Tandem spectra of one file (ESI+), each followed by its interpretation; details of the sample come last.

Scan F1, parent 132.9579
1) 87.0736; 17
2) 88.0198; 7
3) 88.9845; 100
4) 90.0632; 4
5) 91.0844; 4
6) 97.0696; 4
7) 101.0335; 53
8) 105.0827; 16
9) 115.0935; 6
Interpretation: Likely inorganic or metal-containing ion. A better scan would help confirm this. Observed at 8.6 min.

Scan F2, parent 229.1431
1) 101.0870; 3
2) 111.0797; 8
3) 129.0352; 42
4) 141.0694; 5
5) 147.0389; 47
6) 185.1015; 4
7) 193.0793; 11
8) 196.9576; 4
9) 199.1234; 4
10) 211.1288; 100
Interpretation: Composition C12H21O4+; not identified further. A better scan would help confirm this. Observed at 8.6 min.

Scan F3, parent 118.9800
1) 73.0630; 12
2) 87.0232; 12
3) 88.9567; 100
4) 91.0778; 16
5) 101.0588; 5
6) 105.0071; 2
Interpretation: Likely inorganic or metal-containing ion. A better scan would help confirm this. Observed at 8.6 min.

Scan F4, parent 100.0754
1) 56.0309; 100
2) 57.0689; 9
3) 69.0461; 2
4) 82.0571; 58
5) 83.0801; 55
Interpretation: Best ion formula, uncertain: C5H10NO+. Some main peaks are unassigned, so the spectrum may be mixed. Observed at 8.6 min.

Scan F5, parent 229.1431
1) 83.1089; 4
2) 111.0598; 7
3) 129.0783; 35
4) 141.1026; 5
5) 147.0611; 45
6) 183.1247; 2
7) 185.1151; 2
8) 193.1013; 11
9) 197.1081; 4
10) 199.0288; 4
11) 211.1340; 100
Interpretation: Ion C12H21O4+, likely [M+H]+ of C12H20O4; structure open. Observed at 8.6 min.
Fragment ions: m/z 211.1340 C12H19O3+ (loss of H2O)

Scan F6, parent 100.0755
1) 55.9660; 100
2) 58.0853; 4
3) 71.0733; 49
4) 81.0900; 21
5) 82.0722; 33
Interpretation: Best ion formula, uncertain: C5H10NO+. Some main peaks are unassigned, so the spectrum may be mixed. Observed at 8.7 min.

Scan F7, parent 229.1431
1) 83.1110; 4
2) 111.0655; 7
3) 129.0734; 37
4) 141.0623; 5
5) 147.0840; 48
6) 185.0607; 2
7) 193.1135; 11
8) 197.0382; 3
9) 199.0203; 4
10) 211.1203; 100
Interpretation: Best ion formula, uncertain: C12H21O4+. A better scan would help confirm this. Some main peaks are unassigned, so the spectrum may be mixed. Observed at 8.7 min.

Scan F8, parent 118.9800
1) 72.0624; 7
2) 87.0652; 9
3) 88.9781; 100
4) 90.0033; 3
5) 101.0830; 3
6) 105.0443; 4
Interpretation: Likely inorganic or metal-containing ion. A better scan would help confirm this. Observed at 8.7 min.

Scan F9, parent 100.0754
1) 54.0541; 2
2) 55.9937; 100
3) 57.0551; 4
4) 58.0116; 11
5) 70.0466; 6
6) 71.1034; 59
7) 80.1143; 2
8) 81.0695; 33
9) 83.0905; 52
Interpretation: Best ion formula, uncertain: C5H10NO+. Some main peaks are unassigned, so the spectrum may be mixed. Observed at 8.7 min.

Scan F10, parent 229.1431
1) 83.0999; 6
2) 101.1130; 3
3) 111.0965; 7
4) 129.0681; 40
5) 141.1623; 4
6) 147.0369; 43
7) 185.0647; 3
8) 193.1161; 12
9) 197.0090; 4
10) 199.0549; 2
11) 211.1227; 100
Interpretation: Best ion formula, uncertain: C12H21O4+. A better scan would help confirm this. Some main peaks are unassigned, so the spectrum may be mixed. Observed at 8.7 min.

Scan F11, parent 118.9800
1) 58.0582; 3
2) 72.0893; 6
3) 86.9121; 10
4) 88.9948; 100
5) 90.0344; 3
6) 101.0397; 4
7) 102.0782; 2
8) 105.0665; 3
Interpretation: Likely inorganic or metal-containing ion. A better scan would help confirm this. Observed at 8.7 min.

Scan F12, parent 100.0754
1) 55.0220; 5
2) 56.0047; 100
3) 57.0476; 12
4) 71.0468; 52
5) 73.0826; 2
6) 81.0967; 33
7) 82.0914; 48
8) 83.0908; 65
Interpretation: Best ion formula, uncertain: C5H10NO+. Some main peaks are unassigned, so the spectrum may be mixed. Observed at 8.7 min.

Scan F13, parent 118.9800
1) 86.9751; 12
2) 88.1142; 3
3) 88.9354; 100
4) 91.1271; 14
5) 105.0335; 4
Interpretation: Likely inorganic or metal-containing ion. A better scan would help confirm this. Observed at 8.7 min.

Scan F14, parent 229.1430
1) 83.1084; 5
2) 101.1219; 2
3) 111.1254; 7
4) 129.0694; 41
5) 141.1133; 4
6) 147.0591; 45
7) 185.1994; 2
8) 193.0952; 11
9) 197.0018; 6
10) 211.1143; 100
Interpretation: Composition C12H21O4+; not identified further. A better scan would help confirm this. Some main peaks are unassigned, so the spectrum may be mixed. Observed at 8.7 min.

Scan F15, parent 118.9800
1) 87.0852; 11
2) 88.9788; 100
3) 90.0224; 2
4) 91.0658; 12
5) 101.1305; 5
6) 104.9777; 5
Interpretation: Likely inorganic or metal-containing ion. A better scan would help confirm this. Observed at 8.7 min.

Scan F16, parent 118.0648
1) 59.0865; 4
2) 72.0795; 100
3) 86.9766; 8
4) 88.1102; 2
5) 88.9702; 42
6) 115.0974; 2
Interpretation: Best ion formula, uncertain: C8H8N+. A better scan would help confirm this. Some main peaks are unassigned, so the spectrum may be mixed. Observed at 8.8 min.

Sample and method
Source: Homo sapiens
Mass spectrometer: LTQ Orbitrap Velos (Thermo Scientific)
Sample: material: maternal plasma
Dataset: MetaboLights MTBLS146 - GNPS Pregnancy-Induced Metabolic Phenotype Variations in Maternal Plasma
Tags: Homo sapiens
